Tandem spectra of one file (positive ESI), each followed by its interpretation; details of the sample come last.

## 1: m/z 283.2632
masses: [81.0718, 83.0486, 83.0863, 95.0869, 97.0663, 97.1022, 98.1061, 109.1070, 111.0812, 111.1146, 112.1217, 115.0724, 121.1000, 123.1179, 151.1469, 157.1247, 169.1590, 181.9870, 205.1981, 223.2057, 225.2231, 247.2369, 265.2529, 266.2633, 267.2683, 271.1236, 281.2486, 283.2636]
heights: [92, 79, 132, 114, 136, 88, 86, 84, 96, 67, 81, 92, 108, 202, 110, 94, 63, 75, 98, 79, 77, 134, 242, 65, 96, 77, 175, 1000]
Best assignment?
Composition C18H35O2+; not identified further. Observed at 534 s.

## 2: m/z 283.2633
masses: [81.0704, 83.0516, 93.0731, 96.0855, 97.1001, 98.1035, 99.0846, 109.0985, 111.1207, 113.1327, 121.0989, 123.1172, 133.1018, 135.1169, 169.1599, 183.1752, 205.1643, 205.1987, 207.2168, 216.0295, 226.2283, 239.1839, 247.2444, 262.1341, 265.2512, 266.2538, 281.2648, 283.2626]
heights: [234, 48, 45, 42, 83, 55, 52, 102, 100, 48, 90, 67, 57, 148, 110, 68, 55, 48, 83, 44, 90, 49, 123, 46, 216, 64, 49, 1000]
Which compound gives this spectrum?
Composition C18H35O2+; not identified further. Observed at 535 s.

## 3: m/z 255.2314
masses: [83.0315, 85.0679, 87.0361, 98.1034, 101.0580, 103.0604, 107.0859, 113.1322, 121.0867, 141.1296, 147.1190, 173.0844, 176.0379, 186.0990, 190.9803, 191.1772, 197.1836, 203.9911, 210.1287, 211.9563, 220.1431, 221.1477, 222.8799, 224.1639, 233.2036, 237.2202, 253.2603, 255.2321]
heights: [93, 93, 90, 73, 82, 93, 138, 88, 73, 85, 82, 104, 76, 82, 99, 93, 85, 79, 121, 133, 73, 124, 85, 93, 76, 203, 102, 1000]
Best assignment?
A weak lead: FA 16:1, C16H30O2, [M+H]+. Observed at 535 s.

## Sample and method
MS platform: maXis
Run type: blank
Study: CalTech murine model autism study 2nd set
